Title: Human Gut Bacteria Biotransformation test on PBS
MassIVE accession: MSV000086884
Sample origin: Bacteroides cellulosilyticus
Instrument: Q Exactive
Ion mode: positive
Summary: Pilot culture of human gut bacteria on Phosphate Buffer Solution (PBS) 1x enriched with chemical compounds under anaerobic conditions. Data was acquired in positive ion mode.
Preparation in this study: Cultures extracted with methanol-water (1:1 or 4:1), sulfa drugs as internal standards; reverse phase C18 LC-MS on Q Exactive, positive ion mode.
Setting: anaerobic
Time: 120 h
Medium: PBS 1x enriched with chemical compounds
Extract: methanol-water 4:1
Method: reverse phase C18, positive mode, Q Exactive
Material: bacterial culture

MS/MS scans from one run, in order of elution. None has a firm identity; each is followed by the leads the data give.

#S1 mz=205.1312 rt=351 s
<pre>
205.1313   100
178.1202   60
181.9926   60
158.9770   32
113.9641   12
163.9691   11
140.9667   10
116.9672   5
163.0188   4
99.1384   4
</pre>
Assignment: Ion formula probably C10H18N2NaO+.

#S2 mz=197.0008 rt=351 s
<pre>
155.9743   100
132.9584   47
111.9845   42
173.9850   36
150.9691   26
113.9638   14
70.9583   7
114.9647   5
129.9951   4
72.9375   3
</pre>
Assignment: Likely inorganic or metal-containing ion. (p = 0.80)

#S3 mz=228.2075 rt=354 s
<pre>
72.0812   100 [C4H10N+]
183.1493   69 [C10H19N2O+ (loss of C2H7N)]
156.1386   46 [C9H18NO+ (loss of C3H8N2)]
163.0183   14
163.9404   14
164.0221   11
181.0290   9
187.0379   8
128.9507   6
119.9753   6
</pre>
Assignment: Ion formula probably C12H26N3O+. The call may need more than this one scan. (p = 0.71)

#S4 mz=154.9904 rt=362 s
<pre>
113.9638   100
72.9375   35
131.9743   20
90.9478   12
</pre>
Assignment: Likely inorganic or metal-containing ion. (p = 0.80)

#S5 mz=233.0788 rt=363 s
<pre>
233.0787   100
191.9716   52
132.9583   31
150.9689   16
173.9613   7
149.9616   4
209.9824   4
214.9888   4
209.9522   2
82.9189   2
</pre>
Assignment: Likely inorganic or metal-containing ion. (p = 0.80)

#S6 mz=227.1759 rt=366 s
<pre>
86.0966   100 [C5H12N+]
163.0183   95
227.1757   61 [precursor]
181.0290   39
186.0345   30
154.1592   24 [C10H20N+ (loss of C2H3NO2)]
199.1808   21 [C11H23N2O+ (loss of CO)]
182.1539   20 [C11H20NO+ (loss of CH3NO)]
114.0911   9 [C6H12NO+]
69.0702   3
</pre>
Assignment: Tentatively Cyclo(L-leucyl-leucyl), CC(C)CC1NC(=O)C(CC(C)C)NC1=O or a related isomer (C12H22N2O2, [M+H]+). Likely class: Carboxylic acids and derivatives. (p = 0.55).
Ranked candidates for C12H22N2O2 [M+H]+: Cyclo(L-leucyl-leucyl), CC(C)CC1NC(=O)C(CC(C)C)NC1=O, p=0.55 | Cyclo-(Leu-Ile), CCC(C)C1N=C(O)C(CC(C)C)N=C1O, p=0.08 | cyclo(L-isoleucyl-isoleucyl), CCC(C)C1NC(=O)C(C(C)CC)NC1=O, p=0.04 | not listed, p=0.33

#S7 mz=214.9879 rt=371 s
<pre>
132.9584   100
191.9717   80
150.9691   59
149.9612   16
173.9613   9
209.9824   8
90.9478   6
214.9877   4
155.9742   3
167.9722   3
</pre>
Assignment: Likely inorganic or metal-containing ion. (p = 0.80)

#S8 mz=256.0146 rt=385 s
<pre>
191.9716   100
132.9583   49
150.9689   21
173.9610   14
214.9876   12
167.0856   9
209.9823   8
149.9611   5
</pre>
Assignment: Likely inorganic or metal-containing ion. (p = 0.80)

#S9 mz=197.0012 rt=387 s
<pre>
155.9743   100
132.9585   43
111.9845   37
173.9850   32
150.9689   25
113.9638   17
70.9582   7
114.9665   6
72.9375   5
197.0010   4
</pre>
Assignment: Likely inorganic or metal-containing ion. (p = 0.80)

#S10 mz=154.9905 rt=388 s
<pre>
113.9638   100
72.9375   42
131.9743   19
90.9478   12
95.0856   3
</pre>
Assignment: Likely inorganic or metal-containing ion. (p = 0.80)

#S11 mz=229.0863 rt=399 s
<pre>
229.0860   100 [precursor]
135.0441   79 [C8H7O2+ (loss of C6H6O)]
107.0492   46 [C7H7O+]
119.0493   31 [C8H7O+]
91.0543   18 [C7H7+ benzyl/tropylium]
211.0756   11 [C14H11O2+ (loss of H2O)]
183.0806   9 [C13H11O+ (loss of CH2O2)]
165.0700   7 [C13H9+ (loss of CH2O2 + H2O)]
111.0444   5 [C6H7O2+]
120.0571   4
</pre>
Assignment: Likely O=C1C=C(C=Cc2ccc(O)cc2)C=C(O)C1 (C14H12O3, [M+H]+). Likely class: Stilbenes. (p = 0.75).
Ranked candidates for C14H12O3 [M+H]+: O=C1C=C(C=Cc2ccc(O)cc2)C=C(O)C1, p=0.75 | not listed, p=0.25

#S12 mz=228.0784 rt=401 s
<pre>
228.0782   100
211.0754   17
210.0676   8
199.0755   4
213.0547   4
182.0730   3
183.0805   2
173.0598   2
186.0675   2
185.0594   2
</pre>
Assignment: Reads as calcium adduct ion (CaC8H16N2O3+). (p = 0.89)

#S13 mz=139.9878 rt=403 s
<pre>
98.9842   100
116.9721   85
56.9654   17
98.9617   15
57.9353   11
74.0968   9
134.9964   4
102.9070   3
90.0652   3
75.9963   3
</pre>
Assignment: Likely inorganic or metal-containing ion. (p = 0.80)

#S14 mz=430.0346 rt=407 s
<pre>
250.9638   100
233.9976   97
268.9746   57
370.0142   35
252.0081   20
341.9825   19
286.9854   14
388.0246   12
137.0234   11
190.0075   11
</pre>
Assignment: Neutral losses: C2H2O to 388.0246, C2H4O2 to 370.0142. Formula: undetermined. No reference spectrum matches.

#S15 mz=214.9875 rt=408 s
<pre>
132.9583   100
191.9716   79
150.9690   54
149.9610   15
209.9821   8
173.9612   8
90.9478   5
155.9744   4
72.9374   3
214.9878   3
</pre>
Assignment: Likely inorganic or metal-containing ion. (p = 0.80)

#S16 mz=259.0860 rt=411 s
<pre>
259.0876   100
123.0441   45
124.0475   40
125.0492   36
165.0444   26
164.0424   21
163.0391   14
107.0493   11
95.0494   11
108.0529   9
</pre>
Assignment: Formula: undetermined. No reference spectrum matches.

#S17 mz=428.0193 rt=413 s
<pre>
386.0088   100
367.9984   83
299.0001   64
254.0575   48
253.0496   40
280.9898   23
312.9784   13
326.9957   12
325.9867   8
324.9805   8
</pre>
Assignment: Neutral losses: C2H2O to 386.0088, C2H4O2 to 367.9984. Tentative formulas, best first: C18H10N3O8S+ (score 0.30, explains 89%). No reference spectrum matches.

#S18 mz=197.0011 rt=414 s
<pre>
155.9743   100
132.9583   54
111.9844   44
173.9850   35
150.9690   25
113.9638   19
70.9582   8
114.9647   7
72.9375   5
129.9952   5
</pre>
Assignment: Likely inorganic or metal-containing ion. (p = 0.80)

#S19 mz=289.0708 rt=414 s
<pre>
289.0708   100 [precursor]
163.0390   80 [C9H7O3+]
153.0183   66 [C7H5O4+]
179.0339   8 [C9H7O4+]
145.0285   6 [C9H5O2+]
171.0288   4 [C7H7O5+]
135.0440   4 [C8H7O2+]
271.0602   3 [C15H11O5+ (loss of H2O)]
187.0390   3 [C11H7O3+]
111.0077   3
</pre>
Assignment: [M+H]+ of C15H12O6; probably Eriodictyol, O=C1CC(c2ccc(O)c(O)c2)Oc2cc(O)cc(O)c21 or a near isomer. Likely class: Linear 1,3-diarylpropanoids. (p = 0.89).
Ranked candidates for C15H12O6 [M+H]+: Eriodictyol, O=C1CC(c2ccc(O)c(O)c2)Oc2cc(O)cc(O)c21, p=0.47 | 2',3,4,4',6'-pentahydroxychalcone, O=C(C=Cc1ccc(O)c(O)c1)c1c(O)cc(O)cc1O, p=0.22 | not listed, p=0.31

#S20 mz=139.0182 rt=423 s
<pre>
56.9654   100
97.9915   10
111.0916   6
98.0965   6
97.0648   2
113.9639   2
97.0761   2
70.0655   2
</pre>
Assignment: Reads as calcium adduct ion (CaC4H7N2O+). This scan alone may not settle the call. (p = 0.91)

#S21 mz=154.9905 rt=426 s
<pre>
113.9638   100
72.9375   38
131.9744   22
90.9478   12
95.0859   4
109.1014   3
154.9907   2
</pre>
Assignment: Likely inorganic or metal-containing ion. (p = 0.80)

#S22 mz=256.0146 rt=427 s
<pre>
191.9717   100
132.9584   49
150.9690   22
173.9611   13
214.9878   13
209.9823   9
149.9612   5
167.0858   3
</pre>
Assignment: Likely inorganic or metal-containing ion. (p = 0.80)

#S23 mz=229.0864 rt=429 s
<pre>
229.0862   100 [precursor]
135.0442   88 [C8H7O2+ (loss of C6H6O)]
107.0493   51 [C7H7O+]
119.0493   35 [C8H7O+]
91.0544   21 [C7H7+ benzyl/tropylium]
183.0805   12 [C13H11O+ (loss of CH2O2)]
211.0759   12 [C14H11O2+ (loss of H2O)]
111.0443   7 [C6H7O2+]
165.0701   7 [C13H9+ (loss of CH2O2 + H2O)]
145.0650   5 [C10H9O+ (loss of C4H4O2)]
</pre>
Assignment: Likely O=C1C=C(C=Cc2ccc(O)cc2)C=C(O)C1 (C14H12O3, [M+H]+). Likely class: Stilbenes. (p = 0.75).
Ranked candidates for C14H12O3 [M+H]+: O=C1C=C(C=Cc2ccc(O)cc2)C=C(O)C1, p=0.75 | not listed, p=0.25

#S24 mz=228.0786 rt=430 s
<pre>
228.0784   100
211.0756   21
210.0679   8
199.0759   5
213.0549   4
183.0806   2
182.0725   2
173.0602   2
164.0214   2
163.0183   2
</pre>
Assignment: Reads as calcium adduct ion (CaC8H16N2O3+). (p = 0.89)

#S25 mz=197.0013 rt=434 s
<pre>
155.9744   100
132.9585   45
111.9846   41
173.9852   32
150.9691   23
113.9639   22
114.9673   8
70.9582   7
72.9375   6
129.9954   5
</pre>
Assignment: Likely inorganic or metal-containing ion. (p = 0.80)

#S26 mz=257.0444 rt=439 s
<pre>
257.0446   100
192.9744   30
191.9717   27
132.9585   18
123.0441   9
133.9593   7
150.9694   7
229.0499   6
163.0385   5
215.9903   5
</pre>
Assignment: Likely inorganic or metal-containing ion. (p = 0.80)

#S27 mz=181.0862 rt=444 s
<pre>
181.0860   100 [precursor]
163.0755   79 [C10H11O2+ (loss of H2O)]
135.0805   41 [C9H11O+ (loss of CH2O2)]
116.9721   26
98.9755   17
139.9881   13
116.9856   13
134.9965   8
105.0700   7 [C8H9+ (loss of C2H4O3)]
103.0544   6 [C8H7+ (loss of C2H6O3)]
</pre>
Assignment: Tentatively 1-acetyl-2,4-dimethoxybenzene, COc1ccc(C(C)=O)c(OC)c1 (C10H12O3, [M+H]+). Likely class: Organooxygen compounds. (p = 0.62).
Ranked candidates for C10H12O3 [M+H]+: 1-acetyl-2,4-dimethoxybenzene, COc1ccc(C(C)=O)c(OC)c1, p=0.62 | 2',6'-Dimethoxyacetophenone, COc1cccc(OC)c1C(C)=O, p=0.09 | COc1cc(C)c(C(C)=O)c(O)c1, p=0.07 | 1-(2-hydroxy-6-methoxy-4-methylphenyl)ethan-1-one, COc1cc(C)cc(O)c1C(C)=O, p=0.03 | not listed, p=0.19

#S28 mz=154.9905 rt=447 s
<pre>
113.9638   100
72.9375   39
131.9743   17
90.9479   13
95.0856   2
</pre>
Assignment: Likely inorganic or metal-containing ion. (p = 0.80)

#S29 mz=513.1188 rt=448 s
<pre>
513.1180   100 [precursor]
153.0183   87 [C7H5O4+]
107.0493   46 [C7H7O+]
229.0498   25 [C13H9O4+]
231.0651   20 [C13H11O4+]
407.0774   12 [C22H15O8+]
406.0683   12 [C22H14O8+•]
377.0653   10 [C21H13O7+]
419.0768   9 [C23H15O8+ (loss of C6H6O)]
373.0704   9 [C22H13O6+]
</pre>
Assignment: C29H21O9+; most likely C29H20O9 as [M+H]+. No structure assigned. (p = 0.83)

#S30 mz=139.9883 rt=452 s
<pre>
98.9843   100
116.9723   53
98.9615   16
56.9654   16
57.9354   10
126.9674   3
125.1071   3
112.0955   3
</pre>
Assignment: Likely inorganic or metal-containing ion. (p = 0.80)
